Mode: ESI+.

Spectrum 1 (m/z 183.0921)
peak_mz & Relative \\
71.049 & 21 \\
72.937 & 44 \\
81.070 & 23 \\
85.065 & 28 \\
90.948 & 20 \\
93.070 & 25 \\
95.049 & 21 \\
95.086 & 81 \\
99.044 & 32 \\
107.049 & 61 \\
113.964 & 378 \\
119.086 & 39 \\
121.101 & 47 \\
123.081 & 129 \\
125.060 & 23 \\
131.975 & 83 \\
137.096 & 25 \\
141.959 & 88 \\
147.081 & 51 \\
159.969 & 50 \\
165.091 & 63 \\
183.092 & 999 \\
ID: Low-mass fragments fit 121.101 C9H13+, 119.086 C9H11+, 95.086 C7H11+, 93.070 C7H9+, 81.070 C6H9+. Retention time: 153 s.

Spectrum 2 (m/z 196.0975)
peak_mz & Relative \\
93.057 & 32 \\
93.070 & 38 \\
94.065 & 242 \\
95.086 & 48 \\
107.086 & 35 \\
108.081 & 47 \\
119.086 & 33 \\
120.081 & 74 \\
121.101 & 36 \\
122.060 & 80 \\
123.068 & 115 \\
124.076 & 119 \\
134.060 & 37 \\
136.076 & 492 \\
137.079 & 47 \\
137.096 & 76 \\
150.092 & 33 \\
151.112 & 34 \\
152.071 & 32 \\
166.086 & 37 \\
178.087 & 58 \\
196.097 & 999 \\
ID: Likely formula C10H13NO3 ([M+H]+, ion C10H14NO3+). Confidence 0.71. Retention time: 189 s.
Annotated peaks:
  196.097 C10H14NO3+ (precursor)
  178.087 C10H12NO2+
  166.086 C9H12NO2+
  152.071 C8H10NO2+
  150.092 C9H12NO+
  137.096 C9H13O+
  136.076 C8H10NO+
  134.060 C8H8NO+
  124.076 C7H10NO+
  123.068 C7H9NO+•
  122.060 C7H8NO+
  121.101 C9H13+
  120.081 C8H10N+
  119.086 C9H11+
  108.081 C7H10N+
  107.086 C8H11+
  95.086 C7H11+
  94.065 C6H8N+
  93.070 C7H9+

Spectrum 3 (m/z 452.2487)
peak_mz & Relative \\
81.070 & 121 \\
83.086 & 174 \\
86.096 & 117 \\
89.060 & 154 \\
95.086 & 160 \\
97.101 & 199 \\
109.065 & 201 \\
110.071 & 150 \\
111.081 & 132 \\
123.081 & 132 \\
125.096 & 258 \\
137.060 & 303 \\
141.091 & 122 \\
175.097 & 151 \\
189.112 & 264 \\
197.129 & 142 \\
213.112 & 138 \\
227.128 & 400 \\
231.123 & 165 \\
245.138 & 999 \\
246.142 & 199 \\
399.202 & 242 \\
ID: Tentative composition C20H38NO10+. This spectrum alone may not be enough to confirm it. Confidence 0.72. Retention time: 205 s.
Annotated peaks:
  399.202 C20H31O8+
  245.138 C12H21O5+
  231.123 C11H19O5+
  227.128 C12H19O4+
  213.112 C11H17O4+
  189.112 C9H17O4+
  175.097 C8H15O4+
  141.091 C8H13O2+
  137.060 C8H9O2+
  125.096 C8H13O+
  123.081 C8H11O+
  111.081 C7H11O+
  109.065 C7H9O+
  97.101 C7H13+
  95.086 C7H11+
  89.060 C4H9O2+
  83.086 C6H11+
  81.070 C6H9+
Ranked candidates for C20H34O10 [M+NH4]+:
  0.10 C=CC(CCCCC)OC1OC(COC(=O)CC(C)(O)CC(=O)O)C(O)C(O)C1O (in silico)
  0.90 something else

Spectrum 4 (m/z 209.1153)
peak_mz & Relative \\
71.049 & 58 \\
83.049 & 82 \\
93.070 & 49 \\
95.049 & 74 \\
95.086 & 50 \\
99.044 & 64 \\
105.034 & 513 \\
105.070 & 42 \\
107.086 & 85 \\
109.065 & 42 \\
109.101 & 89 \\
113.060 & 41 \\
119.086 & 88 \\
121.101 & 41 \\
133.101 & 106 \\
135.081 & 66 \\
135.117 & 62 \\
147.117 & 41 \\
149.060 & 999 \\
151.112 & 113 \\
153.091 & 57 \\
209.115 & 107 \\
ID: The ion is C10H18NaO3+. Another ion of the same compound would help confirm this. Some main peaks are unassigned, so the spectrum may be mixed. Retention time: 207 s.

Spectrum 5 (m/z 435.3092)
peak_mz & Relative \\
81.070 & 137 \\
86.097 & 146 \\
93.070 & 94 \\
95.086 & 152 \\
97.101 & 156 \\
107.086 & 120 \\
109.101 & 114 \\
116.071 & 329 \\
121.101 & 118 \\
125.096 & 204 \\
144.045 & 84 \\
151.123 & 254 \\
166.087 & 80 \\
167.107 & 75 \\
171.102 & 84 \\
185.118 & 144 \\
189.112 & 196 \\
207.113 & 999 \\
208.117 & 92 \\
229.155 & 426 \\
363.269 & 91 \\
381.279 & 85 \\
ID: Low-mass fragments fit 171.102 C9H15O3+, 151.123 C9H15N2+, 125.096 C8H13O+, 121.101 C9H13+, 116.071 C5H10NO2+, 109.101 C8H13+, 107.086 C8H11+, 97.101 C7H13+, 95.086 C7H11+, 93.070 C7H9+, 86.097 C5H12N+, 81.070 C6H9+. Retention time: 225 s.

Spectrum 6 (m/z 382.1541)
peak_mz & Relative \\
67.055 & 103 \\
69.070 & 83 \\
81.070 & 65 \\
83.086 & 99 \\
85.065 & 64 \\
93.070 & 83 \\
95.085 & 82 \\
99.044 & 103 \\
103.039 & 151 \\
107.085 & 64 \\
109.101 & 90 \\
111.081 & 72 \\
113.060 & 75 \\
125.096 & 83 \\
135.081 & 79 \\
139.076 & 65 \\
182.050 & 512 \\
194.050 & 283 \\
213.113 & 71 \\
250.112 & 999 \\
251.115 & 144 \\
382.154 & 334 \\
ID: Likely formula C16H23N5O4S ([M+H]+, ion C16H24N5O4S+). Likely class: Purine nucleosides. Confidence 0.75. Retention time: 228 s.
Annotated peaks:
  382.154 C16H24N5O4S+ (precursor)
  250.112 C11H16N5S+
  194.050 C7H8N5S+
  182.050 C6H8N5S+
  139.076 C8H11O2+
  135.081 C9H11O+
  125.096 C8H13O+
  113.060 C6H9O2+
  111.081 C7H11O+
  109.101 C8H13+
  107.085 C8H11+
  103.039 C4H7O3+
  99.044 C5H7O2+
  95.085 C7H11+
  93.070 C7H9+
  85.065 C5H9O+
  83.086 C6H11+
  81.070 C6H9+
  69.070 C5H9+
  67.055 C5H7+
Ranked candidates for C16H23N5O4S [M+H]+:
  0.40 CSc1nc(NCC=C(C)C)c2ncn(C3OC(CO)C(O)C3O)c2n1
  0.06 C=C(C)CCNc1nc(SC)nc2c1ncn2C1OC(CO)C(O)C1O
  0.06 CSc1nc2c(NCC=C(C)C)ncnc2n1C1OC(CO)C(O)C1O
  0.48 something else

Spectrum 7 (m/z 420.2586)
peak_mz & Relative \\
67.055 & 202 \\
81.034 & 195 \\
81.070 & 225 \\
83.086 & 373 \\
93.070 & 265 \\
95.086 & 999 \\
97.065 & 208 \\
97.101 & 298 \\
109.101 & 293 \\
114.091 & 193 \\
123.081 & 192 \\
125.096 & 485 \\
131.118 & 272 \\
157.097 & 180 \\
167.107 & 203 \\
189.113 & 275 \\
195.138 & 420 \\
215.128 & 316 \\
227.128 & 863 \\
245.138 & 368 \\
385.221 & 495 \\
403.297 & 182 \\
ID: Likely formula C20H34O8 ([M+NH4]+, ion C20H38NO8+). Confidence 0.88. Retention time: 239 s.
Annotated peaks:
  385.221 C20H33O7+
  245.138 C12H21O5+
  227.128 C12H19O4+
  215.128 C11H19O4+
  195.138 C12H19O2+
  189.113 C9H17O4+
  167.107 C10H15O2+
  125.096 C8H13O+
  123.081 C8H11O+
  109.101 C8H13+
  97.101 C7H13+
  97.065 C6H9O+
  95.086 C7H11+
  93.070 C7H9+
  83.086 C6H11+
  81.070 C6H9+
  81.034 C5H5O+
  67.055 C5H7+

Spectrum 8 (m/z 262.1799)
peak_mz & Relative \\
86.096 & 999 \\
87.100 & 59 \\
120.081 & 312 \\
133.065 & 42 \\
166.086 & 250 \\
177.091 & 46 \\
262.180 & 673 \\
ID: Likely formula C16H23NO2 ([M+H]+, ion C16H24NO2+). Confidence 0.74. Retention time: 244 s.
Annotated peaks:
  262.180 C16H24NO2+ (precursor)
  177.091 C11H13O2+
  166.086 C9H12NO2+
  133.065 C9H9O+
  120.081 C8H10N+
  86.096 C5H12N+
Ranked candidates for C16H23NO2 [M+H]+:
  0.15 O=C(CCCCc1ccc(O)cc1)N1CCCCC1 (in silico)
  0.03 5-(2-hydroxyphenyl)-1-piperidin-1-ylpentan-1-one, O=C(CCCCc1ccccc1O)N1CCCCC1
  0.82 something else

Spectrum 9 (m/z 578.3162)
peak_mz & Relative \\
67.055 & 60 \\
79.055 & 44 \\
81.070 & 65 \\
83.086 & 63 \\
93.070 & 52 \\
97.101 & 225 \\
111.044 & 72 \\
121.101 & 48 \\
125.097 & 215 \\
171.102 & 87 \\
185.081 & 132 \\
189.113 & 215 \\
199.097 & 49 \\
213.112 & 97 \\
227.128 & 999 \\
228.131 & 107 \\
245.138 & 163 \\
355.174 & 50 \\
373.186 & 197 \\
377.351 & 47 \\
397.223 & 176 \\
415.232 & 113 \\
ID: Tentative composition C27H48NO12+. Retention time: 263 s.
Annotated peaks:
  415.232 C21H35O8+
  397.223 C21H33O7+
  373.186 C18H29O8+
  355.174 C18H27O7+
  245.138 C12H21O5+
  227.128 C12H19O4+
  213.112 C11H17O4+
  199.097 C10H15O4+
  189.113 C9H17O4+
  185.081 C9H13O4+
  171.102 C9H15O3+
  125.097 C8H13O+
  121.101 C9H13+
  111.044 C6H7O2+
  97.101 C7H13+
  93.070 C7H9+
  83.086 C6H11+
  81.070 C6H9+
  79.055 C6H7+
  67.055 C5H7+

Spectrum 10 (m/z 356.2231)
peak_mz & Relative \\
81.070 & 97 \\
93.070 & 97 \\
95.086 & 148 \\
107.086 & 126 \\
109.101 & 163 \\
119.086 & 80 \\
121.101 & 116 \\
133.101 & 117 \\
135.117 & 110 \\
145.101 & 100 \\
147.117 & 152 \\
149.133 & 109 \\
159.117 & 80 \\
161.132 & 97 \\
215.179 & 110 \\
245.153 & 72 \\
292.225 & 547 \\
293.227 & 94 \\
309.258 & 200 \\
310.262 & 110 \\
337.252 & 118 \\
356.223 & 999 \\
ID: Likely formula C17H35NO3S ([M+Na]+, ion C17H35NNaO3S+). Another ion of the same compound would help confirm this. Confidence 0.84. Retention time: 269 s.
Annotated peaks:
  356.223 C17H35NNaO3S+ (precursor)
  292.225 C16H31NNaO2+
  215.179 C16H23+
  161.132 C12H17+
  159.117 C12H15+
  149.133 C11H17+
  147.117 C11H15+
  145.101 C11H13+
  135.117 C10H15+
  133.101 C10H13+
  121.101 C9H13+
  119.086 C9H11+
  109.101 C8H13+
  107.086 C8H11+
  95.086 C7H11+
  93.070 C7H9+
  81.070 C6H9+

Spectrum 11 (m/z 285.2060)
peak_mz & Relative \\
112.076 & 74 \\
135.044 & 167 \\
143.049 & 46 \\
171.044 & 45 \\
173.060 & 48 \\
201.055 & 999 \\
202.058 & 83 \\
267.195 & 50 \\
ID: The ion is C16H29O4+. A better scan would help confirm this. Some main peaks are unassigned, so the spectrum may be mixed. Retention time: 275 s.

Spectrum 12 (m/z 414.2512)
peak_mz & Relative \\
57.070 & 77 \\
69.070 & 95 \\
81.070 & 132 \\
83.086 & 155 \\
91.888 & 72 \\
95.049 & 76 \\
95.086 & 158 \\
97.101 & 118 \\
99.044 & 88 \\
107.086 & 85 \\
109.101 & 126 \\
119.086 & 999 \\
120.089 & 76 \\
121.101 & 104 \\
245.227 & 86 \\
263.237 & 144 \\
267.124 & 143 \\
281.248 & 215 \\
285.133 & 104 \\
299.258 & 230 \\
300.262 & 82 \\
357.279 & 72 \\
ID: Low-mass fragments fit 121.101 C9H13+, 119.086 C9H11+, 109.101 C8H13+, 107.086 C8H11+, 99.044 C5H7O2+, 97.101 C7H13+, 95.086 C7H11+, 95.049 C6H7O+, 83.086 C6H11+, 81.070 C6H9+, 69.070 C5H9+, 57.070 C4H9+. Retention time: 277 s.

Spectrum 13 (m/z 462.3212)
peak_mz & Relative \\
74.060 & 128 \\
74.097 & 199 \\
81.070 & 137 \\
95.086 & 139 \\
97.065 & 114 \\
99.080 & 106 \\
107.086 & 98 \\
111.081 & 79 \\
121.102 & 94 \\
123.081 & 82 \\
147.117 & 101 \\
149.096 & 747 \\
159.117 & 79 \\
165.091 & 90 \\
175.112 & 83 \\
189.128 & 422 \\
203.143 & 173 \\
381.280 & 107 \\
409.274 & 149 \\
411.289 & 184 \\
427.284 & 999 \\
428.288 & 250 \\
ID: Likely formula C27H40O5 ([M+NH4]+, ion C27H44NO5+). Confidence 0.87. Retention time: 285 s.
Annotated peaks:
  427.284 C27H39O4+
  409.274 C27H37O3+
  381.280 C26H37O2+
  203.143 C14H19O+
  189.128 C13H17O+
  175.112 C12H15O+
  165.091 C10H13O2+
  159.117 C12H15+
  149.096 C10H13O+
  147.117 C11H15+
  123.081 C8H11O+
  121.102 C9H13+
  111.081 C7H11O+
  107.086 C8H11+
  99.080 C6H11O+
  97.065 C6H9O+
  95.086 C7H11+
  81.070 C6H9+

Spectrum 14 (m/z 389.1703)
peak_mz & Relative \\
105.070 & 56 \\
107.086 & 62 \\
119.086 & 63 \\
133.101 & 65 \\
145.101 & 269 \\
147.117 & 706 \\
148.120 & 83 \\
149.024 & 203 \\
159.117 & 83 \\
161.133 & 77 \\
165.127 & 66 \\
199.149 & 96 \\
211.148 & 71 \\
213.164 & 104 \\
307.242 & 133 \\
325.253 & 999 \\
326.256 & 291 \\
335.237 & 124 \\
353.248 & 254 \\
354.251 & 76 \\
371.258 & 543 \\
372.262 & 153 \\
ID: The ion is C16H31NaO7P+. Another ion of the same compound would help confirm this. Some main peaks are unassigned, so the spectrum may be mixed. Retention time: 289 s.

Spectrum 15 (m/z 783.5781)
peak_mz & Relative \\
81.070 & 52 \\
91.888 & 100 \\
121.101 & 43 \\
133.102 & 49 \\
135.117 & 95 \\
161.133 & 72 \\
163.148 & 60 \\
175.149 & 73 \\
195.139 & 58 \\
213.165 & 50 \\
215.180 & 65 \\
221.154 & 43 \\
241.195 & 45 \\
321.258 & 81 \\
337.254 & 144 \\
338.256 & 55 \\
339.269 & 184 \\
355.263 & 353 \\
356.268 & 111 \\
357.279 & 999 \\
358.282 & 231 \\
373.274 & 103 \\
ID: [M+H]+ of C48H78O8; a weak lead is CC(CCC(=O)O)C1CCC2C3C(O)CC4CC(OC(=O)CCC(C)C5CCC6C7C(O)CC8CC(O)CCC8(C)C7CC(O)C56C)CCC4(C)C3CCC12C or something close to it. Confidence 0.51. Retention time: 301 s.
Annotated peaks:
  373.274 C24H37O3+
  357.279 C24H37O2+
  355.263 C24H35O2+
  339.269 C24H35O+
  337.254 C24H33O+
  321.258 C24H33+
  241.195 C18H25+
  221.154 C14H21O2+
  215.180 C16H23+
  213.165 C16H21+
  195.139 C12H19O2+
  175.149 C13H19+
  163.148 C12H19+
  161.133 C12H17+
  135.117 C10H15+
  133.102 C10H13+
  121.101 C9H13+
  81.070 C6H9+
Ranked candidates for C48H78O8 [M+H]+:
  0.38 CC(CCC(=O)O)C1CCC2C3C(O)CC4CC(OC(=O)CCC(C)C5CCC6C7C(O)CC8CC(O)CCC8(C)C7CC(O)C56C)CCC4(C)C3CCC12C
  0.10 CC(CCC(=O)OC1CCC2(C)C(C1)CC(O)C1C2CC(O)C2(C)C(C(C)CCC(=O)O)CCC12)C1CCC2C3CCC4CC(O)CCC4(C)C3CC(O)C12C
  0.07 CC(CCC(=O)OC1CCC2(C)C(C1)CC(O)C1C2CC(O)C2(C)C(C(C)CCC(=O)O)CCC12)C1CCC2C3C(O)CC4CC(O)CCC4(C)C3CCC12C
  0.45 something else
